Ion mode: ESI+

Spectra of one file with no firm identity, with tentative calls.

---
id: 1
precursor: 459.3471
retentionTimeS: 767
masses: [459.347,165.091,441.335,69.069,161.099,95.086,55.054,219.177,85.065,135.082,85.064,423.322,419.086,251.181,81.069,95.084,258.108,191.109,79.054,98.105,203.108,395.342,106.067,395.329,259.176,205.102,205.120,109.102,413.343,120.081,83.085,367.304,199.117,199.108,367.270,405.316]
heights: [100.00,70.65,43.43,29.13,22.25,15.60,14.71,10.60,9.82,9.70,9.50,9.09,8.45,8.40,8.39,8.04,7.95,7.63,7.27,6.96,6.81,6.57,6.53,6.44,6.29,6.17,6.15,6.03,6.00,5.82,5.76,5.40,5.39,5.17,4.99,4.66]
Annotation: C29H47O4+; most likely C29H46O4 as [M+H]+. No structure assigned.
Annotated peaks: m/z 55.054 C4H7+; m/z 69.069 C5H9+; m/z 79.054 C6H7+; m/z 81.069 C6H9+; m/z 83.085 C6H11+; m/z 85.065 C5H9O+; m/z 95.086 C7H11+; m/z 109.102 C8H13+; m/z 165.091 C10H13O2+; m/z 405.316 C29H41O+ loss of 3 H2O; m/z 441.335 C29H45O3+ loss of H2O; m/z 459.347 C29H47O4+ (precursor)

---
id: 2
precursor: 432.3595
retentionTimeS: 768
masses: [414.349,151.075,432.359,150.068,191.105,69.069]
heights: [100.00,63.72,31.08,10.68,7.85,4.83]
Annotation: Neutral losses: H2O to 414.349. Ranked ion formulas (unconfirmed): C26H46N3O2+ (score 0.18, explains 73%); C24H51NO3P+ (score 0.13, explains 73%).

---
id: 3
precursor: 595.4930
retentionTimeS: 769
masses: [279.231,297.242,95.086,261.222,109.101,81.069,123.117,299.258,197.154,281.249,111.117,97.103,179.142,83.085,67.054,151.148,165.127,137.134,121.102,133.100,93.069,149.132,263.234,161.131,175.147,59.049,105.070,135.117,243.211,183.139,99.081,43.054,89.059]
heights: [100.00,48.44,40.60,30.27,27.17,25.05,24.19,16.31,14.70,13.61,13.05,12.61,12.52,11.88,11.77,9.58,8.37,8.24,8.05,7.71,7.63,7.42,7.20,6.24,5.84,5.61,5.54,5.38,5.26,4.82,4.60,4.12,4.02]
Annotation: Tentative composition C36H67O6+.
Annotated peaks: m/z 43.054 C3H7+; m/z 59.049 C3H7O+; m/z 67.054 C5H7+; m/z 81.069 C6H9+; m/z 83.085 C6H11+; m/z 93.069 C7H9+; m/z 95.086 C7H11+; m/z 99.081 C6H11O+; m/z 105.070 C8H9+; m/z 109.101 C8H13+; m/z 111.117 C8H15+; m/z 121.102 C9H13+; m/z 123.117 C9H15+; m/z 133.100 C10H13+; m/z 135.117 C10H15+; m/z 149.132 C11H17+; m/z 151.148 C11H19+; m/z 165.127 C11H17O+; m/z 179.142 C12H19O+; m/z 197.154 C12H21O2+; m/z 243.211 C18H27+; m/z 261.222 C18H29O+; m/z 279.231 C18H31O2+; m/z 297.242 C18H33O3+; m/z 299.258 C18H35O3+

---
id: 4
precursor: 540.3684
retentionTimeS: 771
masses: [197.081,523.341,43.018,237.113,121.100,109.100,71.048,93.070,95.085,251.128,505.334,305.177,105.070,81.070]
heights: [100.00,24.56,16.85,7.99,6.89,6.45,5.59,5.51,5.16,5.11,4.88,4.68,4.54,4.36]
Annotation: Tentative composition C33H50NO5+.
Annotated peaks: m/z 43.018 C2H3O+; m/z 71.048 C4H7O+; m/z 81.070 C6H9+; m/z 93.070 C7H9+; m/z 95.085 C7H11+; m/z 105.070 C8H9+; m/z 109.100 C8H13+; m/z 121.100 C9H13+; m/z 197.081 C10H13O4+; m/z 251.128 C14H19O4+; m/z 523.341 C33H47O5+ loss of NH3

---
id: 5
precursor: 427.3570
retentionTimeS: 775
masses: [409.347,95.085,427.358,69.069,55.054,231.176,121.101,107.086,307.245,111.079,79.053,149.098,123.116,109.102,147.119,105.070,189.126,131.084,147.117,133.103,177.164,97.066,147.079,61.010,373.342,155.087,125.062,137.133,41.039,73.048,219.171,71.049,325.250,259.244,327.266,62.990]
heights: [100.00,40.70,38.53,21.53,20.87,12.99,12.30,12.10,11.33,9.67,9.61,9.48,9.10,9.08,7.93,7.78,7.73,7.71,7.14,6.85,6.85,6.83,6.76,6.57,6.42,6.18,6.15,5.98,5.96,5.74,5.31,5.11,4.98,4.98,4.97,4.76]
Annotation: C29H47O2+; most likely C29H46O2 as [M+H]+. No structure assigned.
Candidates for C29H46O2 [M+H]+, with the chance of each: CC(C)=CCCC(C)C1CCC2C3=C(CCC21C)C1(C)CCC(O)C(C)(C=O)C1CC3 (39%); zymosterol intermediate 1c, CC(=O)C1C(O)CCC2(C)C3=C(CCC12)C1CCC(C(C)CCC=C(C)C)C1(C)CC3 (10%); not listed (51%)
Annotated peaks: m/z 41.039 C3H5+; m/z 55.054 C4H7+; m/z 69.069 C5H9+; m/z 71.049 C4H7O+; m/z 95.085 C7H11+; m/z 97.066 C6H9O+; m/z 105.070 C8H9+; m/z 107.086 C8H11+; m/z 109.102 C8H13+; m/z 111.079 C7H11O+; m/z 121.101 C9H13+; m/z 123.116 C9H15+; m/z 137.133 C10H17+; m/z 147.117 C11H15+; m/z 177.164 C13H21+; m/z 409.347 C29H45O+ loss of H2O; m/z 427.358 C29H47O2+ (precursor)

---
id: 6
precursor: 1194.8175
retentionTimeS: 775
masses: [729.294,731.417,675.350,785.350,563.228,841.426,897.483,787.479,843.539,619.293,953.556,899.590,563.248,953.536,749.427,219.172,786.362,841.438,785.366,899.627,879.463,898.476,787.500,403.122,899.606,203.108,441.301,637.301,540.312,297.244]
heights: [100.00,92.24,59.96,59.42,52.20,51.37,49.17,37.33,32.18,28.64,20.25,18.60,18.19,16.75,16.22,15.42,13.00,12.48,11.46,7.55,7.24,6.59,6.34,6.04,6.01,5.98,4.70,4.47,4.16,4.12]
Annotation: Tentative composition C73H112NO12+.

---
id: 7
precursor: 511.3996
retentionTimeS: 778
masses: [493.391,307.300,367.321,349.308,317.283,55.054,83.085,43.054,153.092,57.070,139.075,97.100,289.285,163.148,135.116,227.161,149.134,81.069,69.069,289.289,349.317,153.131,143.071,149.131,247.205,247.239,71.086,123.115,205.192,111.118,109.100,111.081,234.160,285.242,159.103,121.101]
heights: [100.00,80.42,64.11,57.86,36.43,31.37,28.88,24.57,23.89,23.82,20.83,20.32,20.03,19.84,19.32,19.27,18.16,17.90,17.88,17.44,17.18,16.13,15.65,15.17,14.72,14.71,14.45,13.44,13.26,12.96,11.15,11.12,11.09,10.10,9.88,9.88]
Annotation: Tentative composition C30H55O6+.
Annotated peaks: m/z 43.054 C3H7+; m/z 55.054 C4H7+; m/z 57.070 C4H9+; m/z 69.069 C5H9+; m/z 71.086 C5H11+; m/z 81.069 C6H9+; m/z 83.085 C6H11+; m/z 97.100 C7H13+; m/z 111.081 C7H11O+; m/z 121.101 C9H13+; m/z 135.116 C10H15+; m/z 139.075 C8H11O2+; m/z 143.071 C7H11O3+; m/z 153.092 C9H13O2+; m/z 163.148 C12H19+; m/z 285.242 C17H33O3+; m/z 289.289 C21H37+; m/z 307.300 C21H39O+; m/z 317.283 C22H37O+; m/z 367.321 C23H43O3+

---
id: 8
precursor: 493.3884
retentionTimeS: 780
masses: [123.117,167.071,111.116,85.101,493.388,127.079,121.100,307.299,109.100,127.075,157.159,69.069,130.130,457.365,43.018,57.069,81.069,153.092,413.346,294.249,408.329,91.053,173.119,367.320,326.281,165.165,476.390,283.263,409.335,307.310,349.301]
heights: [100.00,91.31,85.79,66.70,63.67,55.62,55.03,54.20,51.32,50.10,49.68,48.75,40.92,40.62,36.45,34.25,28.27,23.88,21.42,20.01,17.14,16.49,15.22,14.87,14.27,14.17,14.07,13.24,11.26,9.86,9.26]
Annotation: Tentative composition C30H53O5+.
Annotated peaks: m/z 43.018 C2H3O+; m/z 57.069 C4H9+; m/z 69.069 C5H9+; m/z 81.069 C6H9+; m/z 85.101 C6H13+; m/z 91.053 C7H7+; m/z 123.117 C9H15+; m/z 127.075 C7H11O2+; m/z 153.092 C9H13O2+; m/z 157.159 C10H21O+; m/z 167.071 C9H11O3+; m/z 283.263 C18H35O2+; m/z 307.299 C21H39O+; m/z 367.320 C23H43O3+; m/z 493.388 C30H53O5+ (precursor)

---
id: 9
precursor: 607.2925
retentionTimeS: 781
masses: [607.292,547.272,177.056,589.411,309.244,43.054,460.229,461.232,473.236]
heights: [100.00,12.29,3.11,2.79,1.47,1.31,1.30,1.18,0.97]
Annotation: Neutral losses: C2H4O2 to 547.272. Low-mass fragments fit 43.054 C3H7+.

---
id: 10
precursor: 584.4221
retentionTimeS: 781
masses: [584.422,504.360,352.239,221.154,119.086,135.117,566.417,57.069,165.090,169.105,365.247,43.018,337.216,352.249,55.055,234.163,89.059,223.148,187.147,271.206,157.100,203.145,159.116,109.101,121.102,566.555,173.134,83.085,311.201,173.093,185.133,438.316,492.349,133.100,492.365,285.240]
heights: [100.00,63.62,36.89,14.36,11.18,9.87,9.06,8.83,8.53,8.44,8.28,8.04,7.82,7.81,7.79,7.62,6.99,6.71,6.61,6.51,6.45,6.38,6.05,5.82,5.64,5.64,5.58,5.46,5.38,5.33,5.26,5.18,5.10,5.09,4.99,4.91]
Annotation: Low-mass fragments fit 135.117 C10H15+, 121.102 C9H13+, 119.086 C9H11+, 109.101 C8H13+, 83.085 C6H11+, 57.069 C4H9+, 43.018 C2H3O+.

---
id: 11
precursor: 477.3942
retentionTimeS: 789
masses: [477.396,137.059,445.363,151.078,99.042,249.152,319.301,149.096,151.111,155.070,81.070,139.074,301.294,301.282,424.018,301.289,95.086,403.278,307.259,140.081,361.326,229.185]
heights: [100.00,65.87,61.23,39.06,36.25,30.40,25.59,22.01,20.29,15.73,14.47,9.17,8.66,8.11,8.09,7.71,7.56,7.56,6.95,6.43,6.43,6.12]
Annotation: The ion is C30H53O4+. Another ion of the same compound would help confirm this.

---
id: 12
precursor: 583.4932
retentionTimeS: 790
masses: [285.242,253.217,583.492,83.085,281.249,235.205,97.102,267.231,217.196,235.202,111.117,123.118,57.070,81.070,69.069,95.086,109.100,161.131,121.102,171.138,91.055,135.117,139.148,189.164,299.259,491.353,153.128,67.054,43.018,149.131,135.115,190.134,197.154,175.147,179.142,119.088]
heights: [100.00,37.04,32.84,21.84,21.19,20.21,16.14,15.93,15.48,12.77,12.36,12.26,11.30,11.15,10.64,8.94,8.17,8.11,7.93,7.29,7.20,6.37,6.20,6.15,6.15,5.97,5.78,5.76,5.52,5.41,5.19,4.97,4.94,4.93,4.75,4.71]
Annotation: Ranked ion formulas (unconfirmed): C35H67O6+ (score 0.71, explains 57%). The first would be C35H66O6 as [M+H]+. Assuming C35H67O6+: assigned ions: 299.259 C18H35O3+, 285.242 C17H33O3+, 267.231 C17H31O2+, 253.217 C16H29O2+, 235.205 C16H27O+, 217.196 C16H25+, 197.154 C12H21O2+, 189.164 C14H21+, 179.142 C12H19O+, 171.138 C10H19O2+, 153.128 C10H17O+, 139.148 C10H19+, 135.117 C10H15+, 123.118 C9H15+, 121.102 C9H13+, 111.117 C8H15+, 109.100 C8H13+, 97.102 C7H13+, 95.086 C7H11+, 91.055 C7H7+, 83.085 C6H11+, 81.070 C6H9+, 69.069 C5H9+, 67.054 C5H7+, 57.070 C4H9+, 43.018 C2H3O+.

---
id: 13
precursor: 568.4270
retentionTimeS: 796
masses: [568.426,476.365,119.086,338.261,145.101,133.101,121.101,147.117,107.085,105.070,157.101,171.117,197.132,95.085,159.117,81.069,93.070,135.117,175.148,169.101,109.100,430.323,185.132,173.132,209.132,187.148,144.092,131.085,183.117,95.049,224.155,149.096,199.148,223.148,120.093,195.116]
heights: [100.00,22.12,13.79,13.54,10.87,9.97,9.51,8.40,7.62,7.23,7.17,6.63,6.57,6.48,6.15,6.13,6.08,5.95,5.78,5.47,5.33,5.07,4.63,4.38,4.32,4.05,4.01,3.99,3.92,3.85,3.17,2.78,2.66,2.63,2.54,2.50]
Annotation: Low-mass fragments fit 173.132 C13H17+, 171.117 C13H15+, 169.101 C13H13+, 159.117 C12H15+, 157.101 C12H13+, 147.117 C11H15+, 145.101 C11H13+, 135.117 C10H15+, 133.101 C10H13+, 131.085 C10H11+, 121.101 C9H13+, 119.086 C9H11+, 107.085 C8H11+, 105.070 C8H9+, 95.085 C7H11+, 95.049 C6H7O+, 93.070 C7H9+.

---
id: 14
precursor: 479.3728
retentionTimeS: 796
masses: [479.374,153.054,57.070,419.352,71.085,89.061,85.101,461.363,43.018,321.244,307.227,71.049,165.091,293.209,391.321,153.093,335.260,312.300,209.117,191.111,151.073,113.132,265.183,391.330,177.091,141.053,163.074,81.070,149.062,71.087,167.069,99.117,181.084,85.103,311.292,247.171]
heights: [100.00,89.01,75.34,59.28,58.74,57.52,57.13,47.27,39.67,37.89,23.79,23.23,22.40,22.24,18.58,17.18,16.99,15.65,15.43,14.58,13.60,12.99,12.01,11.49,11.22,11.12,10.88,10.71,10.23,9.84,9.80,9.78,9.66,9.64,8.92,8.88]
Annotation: Tentative composition C29H51O5+.
Annotated peaks: m/z 43.018 C2H3O+; m/z 57.070 C4H9+; m/z 71.049 C4H7O+; m/z 71.085 C5H11+; m/z 81.070 C6H9+; m/z 85.101 C6H13+; m/z 99.117 C7H15+; m/z 113.132 C8H17+; m/z 153.054 C8H9O3+; m/z 165.091 C10H13O2+; m/z 177.091 C11H13O2+; m/z 209.117 C12H17O3+; m/z 307.227 C19H31O3+; m/z 391.321 C25H43O3+ loss of C4H8O2; m/z 419.352 C27H47O3+ loss of C2H4O2; m/z 461.363 C29H49O4+ loss of H2O; m/z 479.374 C29H51O5+ (precursor)

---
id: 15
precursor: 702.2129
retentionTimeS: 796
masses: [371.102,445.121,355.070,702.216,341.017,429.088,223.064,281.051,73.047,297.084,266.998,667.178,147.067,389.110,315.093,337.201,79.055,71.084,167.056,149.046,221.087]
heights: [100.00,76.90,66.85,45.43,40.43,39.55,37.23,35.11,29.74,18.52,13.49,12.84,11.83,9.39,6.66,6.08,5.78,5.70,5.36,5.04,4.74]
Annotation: Low-mass fragments fit 167.056 C6H7N4O2+, 149.046 C6H5N4O+, 147.067 C7H7N4+, 79.055 C6H7+.

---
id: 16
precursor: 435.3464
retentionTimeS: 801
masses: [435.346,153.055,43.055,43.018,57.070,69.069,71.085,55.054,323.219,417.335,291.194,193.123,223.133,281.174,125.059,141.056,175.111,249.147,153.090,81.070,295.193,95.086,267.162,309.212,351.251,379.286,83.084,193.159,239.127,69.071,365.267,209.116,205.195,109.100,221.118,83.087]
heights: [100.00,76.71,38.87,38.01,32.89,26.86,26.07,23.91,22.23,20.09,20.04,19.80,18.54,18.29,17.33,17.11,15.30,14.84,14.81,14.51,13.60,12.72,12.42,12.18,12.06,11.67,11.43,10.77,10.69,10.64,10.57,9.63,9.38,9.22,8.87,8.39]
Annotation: Tentative composition C27H47O4+.
Annotated peaks: m/z 43.018 C2H3O+; m/z 43.055 C3H7+; m/z 55.054 C4H7+; m/z 57.070 C4H9+; m/z 69.071 C5H9+; m/z 71.085 C5H11+; m/z 81.070 C6H9+; m/z 95.086 C7H11+; m/z 125.059 C7H9O2+; m/z 153.055 C8H9O3+; m/z 153.090 C9H13O2+; m/z 175.111 C12H15O+; m/z 193.123 C12H17O2+; m/z 193.159 C13H21O+; m/z 205.195 C15H25+; m/z 209.116 C12H17O3+; m/z 223.133 C13H19O3+; m/z 239.127 C13H19O4+; m/z 281.174 C16H25O4+; m/z 417.335 C27H45O3+ loss of H2O; m/z 435.346 C27H47O4+ (precursor)
